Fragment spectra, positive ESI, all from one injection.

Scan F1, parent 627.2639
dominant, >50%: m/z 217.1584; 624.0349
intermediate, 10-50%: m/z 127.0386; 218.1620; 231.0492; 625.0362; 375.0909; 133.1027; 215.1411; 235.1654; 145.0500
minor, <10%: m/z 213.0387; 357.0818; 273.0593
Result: C30H43O14+; most likely C30H42O14 as [M+H]+. No structure assigned. RT 4.7 min.
Assigned peaks: 375.0909: C15H19O11+; 357.0818: C15H17O10+; 273.0593: C11H13O8+; 235.1654: C15H23O2+; 231.0492: C9H11O7+; 217.1584: C15H21O+; 215.1411: C15H19O+; 213.0387: C9H9O6+; 145.0500: C6H9O4+; 127.0386: C6H7O3+

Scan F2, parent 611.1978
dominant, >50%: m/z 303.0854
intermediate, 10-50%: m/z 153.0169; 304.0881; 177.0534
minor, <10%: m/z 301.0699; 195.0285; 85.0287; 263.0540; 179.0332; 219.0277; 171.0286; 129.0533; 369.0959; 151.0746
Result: [M+H]+ of C28H34O15; a weak lead is Hesperidin, COc1ccc(C2CC(=O)c3c(O)cc(OC4OC(COC5OC(C)C(O)C(O)C5O)C(O)C(O)C4O)cc3O2)cc1O or something close to it. Likely class: Flavonoids. RT 4.1 min.
Structure candidates for C28H34O15 [M+H]+, most likely first: Hesperidin, COc1ccc(C2CC(=O)c3c(O)cc(OC4OC(COC5OC(C)C(O)C(O)C5O)C(O)C(O)C4O)cc3O2)cc1O, p=0.52; Neohesperidin, COc1ccc(C2CC(=O)c3c(O)cc(OC4OC(CO)C(O)C(O)C4OC4OC(C)C(O)C(O)C4O)cc3O2)cc1O, p=0.15; something else, p=0.33
Assigned peaks: 303.0854: C16H15O6+; 301.0699: C16H13O6+; 263.0540: C13H11O6+; 195.0285: C9H7O5+; 177.0534: C10H9O3+; 153.0169: C7H5O4+; 85.0287: C4H5O2+

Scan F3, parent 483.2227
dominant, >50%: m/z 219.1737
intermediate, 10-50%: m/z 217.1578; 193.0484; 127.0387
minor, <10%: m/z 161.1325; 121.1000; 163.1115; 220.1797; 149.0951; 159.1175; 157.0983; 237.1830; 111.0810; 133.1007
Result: C24H35O10+; most likely C24H34O10 as [M+H]+. No structure assigned. Likely class: Prenol lipids. This scan alone may not settle the call. RT 4.4 min.
Assigned peaks: 237.1830: C15H25O2+; 219.1737: C15H23O+; 217.1578: C15H21O+; 193.0484: C10H9O4+; 163.1115: C11H15O+; 161.1325: C12H17+; 159.1175: C12H15+; 149.0951: C10H13O+; 133.1007: C10H13+; 127.0387: C6H7O3+; 121.1000: C9H13+; 111.0810: C7H11O+

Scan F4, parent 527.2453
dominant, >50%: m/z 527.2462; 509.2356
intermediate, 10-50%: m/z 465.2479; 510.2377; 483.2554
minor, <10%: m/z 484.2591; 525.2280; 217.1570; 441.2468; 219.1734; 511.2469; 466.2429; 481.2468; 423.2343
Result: C24H40NaO11+; most likely C24H40O11 as [M+Na]+. No structure assigned. RT 4.7 min.
Assigned peaks: 527.2462: precursor; 509.2356: C24H38NaO10+ (loss of H2O); 483.2554: C23H40NaO9+ (loss of CO2); 465.2479: C23H38NaO8+ (loss of CH2O3); 219.1734: C15H23O+

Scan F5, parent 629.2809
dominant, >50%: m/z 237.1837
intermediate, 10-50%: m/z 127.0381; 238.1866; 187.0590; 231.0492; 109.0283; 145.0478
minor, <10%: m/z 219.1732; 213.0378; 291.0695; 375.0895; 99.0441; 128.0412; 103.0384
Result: C30H45O14+; most likely C30H44O14 as [M+H]+. No structure assigned. RT 4.8 min.
Assigned peaks: 375.0895: C15H19O11+; 291.0695: C11H15O9+; 237.1837: C15H25O2+; 231.0492: C9H11O7+; 219.1732: C15H23O+; 213.0378: C9H9O6+; 187.0590: C8H11O5+; 145.0478: C6H9O4+; 127.0381: C6H7O3+; 109.0283: C6H5O2+; 103.0384: C4H7O3+; 99.0441: C5H7O2+

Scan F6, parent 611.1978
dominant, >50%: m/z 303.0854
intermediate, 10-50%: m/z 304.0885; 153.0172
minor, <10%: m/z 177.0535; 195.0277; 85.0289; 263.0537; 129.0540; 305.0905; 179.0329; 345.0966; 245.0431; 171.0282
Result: [M+H]+ of C28H34O15; a weak lead is Hesperidin, COc1ccc(C2CC(=O)c3c(O)cc(OC4OC(COC5OC(C)C(O)C(O)C5O)C(O)C(O)C4O)cc3O2)cc1O or something close to it. Likely class: Flavonoids. RT 4.1 min.
Structure candidates for C28H34O15 [M+H]+, most likely first: Hesperidin, COc1ccc(C2CC(=O)c3c(O)cc(OC4OC(COC5OC(C)C(O)C(O)C5O)C(O)C(O)C4O)cc3O2)cc1O, p=0.52; Neohesperidin, COc1ccc(C2CC(=O)c3c(O)cc(OC4OC(CO)C(O)C(O)C4OC4OC(C)C(O)C(O)C4O)cc3O2)cc1O, p=0.15; something else, p=0.33
Assigned peaks: 303.0854: C16H15O6+; 263.0537: C13H11O6+; 195.0277: C9H7O5+; 177.0535: C10H9O3+; 153.0172: C7H5O4+; 85.0289: C4H5O2+

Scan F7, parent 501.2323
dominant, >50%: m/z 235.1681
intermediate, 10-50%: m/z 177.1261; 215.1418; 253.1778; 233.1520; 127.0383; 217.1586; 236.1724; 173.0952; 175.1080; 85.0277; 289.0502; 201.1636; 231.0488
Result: C24H37O11+; most likely C24H36O11 as [M+H]+. No structure assigned. RT 4.1 min.
Assigned peaks: 253.1778: C15H25O3+; 235.1681: C15H23O2+; 233.1520: C15H21O2+; 231.0488: C9H11O7+; 217.1586: C15H21O+; 215.1418: C15H19O+; 201.1636: C15H21+; 177.1261: C12H17O+; 173.0952: C12H13O+; 127.0383: C6H7O3+; 85.0277: C4H5O2+

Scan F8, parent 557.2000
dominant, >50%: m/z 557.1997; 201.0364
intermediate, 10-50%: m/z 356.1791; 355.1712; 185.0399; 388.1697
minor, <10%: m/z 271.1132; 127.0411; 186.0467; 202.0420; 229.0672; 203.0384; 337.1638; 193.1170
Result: Tentative composition C27H34NaO11+. RT 5.1 min.
Structure candidates for C27H34O11 [M+Na]+, most likely first: CC(=CCOc1c2ccoc2cc2oc(=O)ccc12)CCC(OC1OC(CO)C(O)C(O)C1O)C(C)(C)O, p=0.11; something else, p=0.89
Assigned peaks: 557.1997: precursor; 193.1170: C10H18NaO2+; 185.0399: C6H10NaO5+

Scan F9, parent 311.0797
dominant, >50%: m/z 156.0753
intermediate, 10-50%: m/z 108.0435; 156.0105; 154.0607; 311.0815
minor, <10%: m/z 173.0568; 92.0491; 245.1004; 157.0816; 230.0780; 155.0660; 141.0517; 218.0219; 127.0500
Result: [M+H]+ of C12H14N4O4S, probably Sulfadimethoxine, COc1cc(NS(=O)(=O)c2ccc(N)cc2)nc(OC)n1. Likely class: Benzene and substituted derivatives. RT 4.4 min.
Structure candidates for C12H14N4O4S [M+H]+, most likely first: Sulfadimethoxine, COc1cc(NS(=O)(=O)c2ccc(N)cc2)nc(OC)n1, p=0.78; sulphamoprine, COc1cc(OC)nc(NS(=O)(=O)c2ccc(N)cc2)n1, p=0.09; Sulfadoxine, COc1ncnc(NS(=O)(=O)c2ccc(N)cc2)c1OC, p=0.05; something else, p=0.08
Assigned peaks: 311.0815: precursor; 245.1004: C12H13N4O2+ (loss of H2O2S); 218.0219: C6H8N3O4S+ (piece *S(=O)(=O)Nc1cc(OC)nc(OC)n1); 156.0753: C6H10N3O2+ (piece *Nc1cc(OC)nc(OC)n1); 156.0105: C6H6NO2S+ (piece *S(=O)(=O)c1ccc(N)cc1); 154.0607: C6H8N3O2+ (piece *Nc1cc(OC)nc(OC)n1); 108.0435: C6H6NO+; 92.0491: C6H6N+ (piece *c1ccc(N)cc1)

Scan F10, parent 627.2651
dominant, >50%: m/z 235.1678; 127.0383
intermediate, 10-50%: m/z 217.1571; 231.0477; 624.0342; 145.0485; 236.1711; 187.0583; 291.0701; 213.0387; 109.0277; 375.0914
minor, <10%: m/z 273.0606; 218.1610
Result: C30H43O14+; most likely C30H42O14 as [M+H]+. No structure assigned. RT 4.7 min.
Assigned peaks: 375.0914: C15H19O11+; 291.0701: C11H15O9+; 273.0606: C11H13O8+; 235.1678: C15H23O2+; 231.0477: C9H11O7+; 217.1571: C15H21O+; 213.0387: C9H9O6+; 187.0583: C8H11O5+; 145.0485: C6H9O4+; 127.0383: C6H7O3+; 109.0277: C6H5O2+

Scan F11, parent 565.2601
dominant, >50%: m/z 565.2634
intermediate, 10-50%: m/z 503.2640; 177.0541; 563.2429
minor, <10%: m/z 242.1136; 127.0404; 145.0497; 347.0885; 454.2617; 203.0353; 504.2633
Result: C27H42NaO11+; most likely C27H42O11 as [M+Na]+. No structure assigned. This ion alone may not settle the call. RT 4.6 min.
Assigned peaks: 565.2634: precursor; 503.2640: C26H40NaO8+ (loss of CH2O3); 177.0541: C10H9O3+; 145.0497: C6H9O4+

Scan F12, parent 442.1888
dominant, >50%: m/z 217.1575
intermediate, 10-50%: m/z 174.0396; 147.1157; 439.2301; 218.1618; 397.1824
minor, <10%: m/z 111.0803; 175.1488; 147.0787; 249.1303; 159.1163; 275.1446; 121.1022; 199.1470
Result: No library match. No confident formula. Low-mass fragments fit 159.1163 C12H15+, 121.1022 C9H13+. RT 4.2 min.

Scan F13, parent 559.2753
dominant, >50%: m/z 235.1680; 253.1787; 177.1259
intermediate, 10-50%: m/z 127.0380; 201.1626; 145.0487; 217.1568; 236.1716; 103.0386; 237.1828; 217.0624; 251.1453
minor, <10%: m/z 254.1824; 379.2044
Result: C27H43O12+; most likely C27H42O12 as [M+H]+. No structure assigned. RT 4.0 min.
Assigned peaks: 253.1787: C15H25O3+; 251.1453: C11H23O6+; 237.1828: C15H25O2+; 235.1680: C15H23O2+; 217.1568: C15H21O+; 217.0624: C16H9O+; 201.1626: C15H21+; 177.1259: C12H17O+; 145.0487: C6H9O4+; 127.0380: C6H7O3+; 103.0386: C4H7O3+

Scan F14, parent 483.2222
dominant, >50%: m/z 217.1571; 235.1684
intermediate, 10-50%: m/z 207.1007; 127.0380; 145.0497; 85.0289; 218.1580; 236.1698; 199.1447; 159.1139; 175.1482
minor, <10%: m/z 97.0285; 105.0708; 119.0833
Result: C24H35O10+; most likely C24H34O10 as [M+H]+. No structure assigned. This scan alone may not settle the call. RT 4.4 min.
Assigned peaks: 235.1684: C15H23O2+; 217.1571: C15H21O+; 207.1007: C12H15O3+; 199.1447: C15H19+; 175.1482: C13H19+; 145.0497: C6H9O4+; 127.0380: C6H7O3+; 119.0833: C9H11+; 105.0708: C8H9+; 97.0285: C5H5O2+; 85.0289: C4H5O2+

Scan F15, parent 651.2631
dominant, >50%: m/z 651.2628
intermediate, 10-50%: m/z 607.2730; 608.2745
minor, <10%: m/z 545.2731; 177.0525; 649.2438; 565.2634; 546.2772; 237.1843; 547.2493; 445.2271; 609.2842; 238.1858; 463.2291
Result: C30H44NaO14+; most likely C30H44O14 as [M+Na]+. No structure assigned. This ion alone may not settle the call. RT 4.8 min.
Assigned peaks: 651.2628: precursor; 607.2730: C29H44NaO12+ (loss of CO2); 545.2731: C28H42NaO9+; 237.1843: C15H25O2+

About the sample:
Source given for the study: food metagenome
MS platform: maXis
Preparation in this study: Standard ethanol extraction of food; C18 reversed-phase UHPLC, Bruker maXis Impact QTOF, positive polarity LC-MS/MS.
Method: C18 UHPLC, positive mode, maXis Impact
Material: Grapefruit_raw
Extract: ethanol
Project: GFOP - Food - plate26 fruit/veg mixed
MassIVE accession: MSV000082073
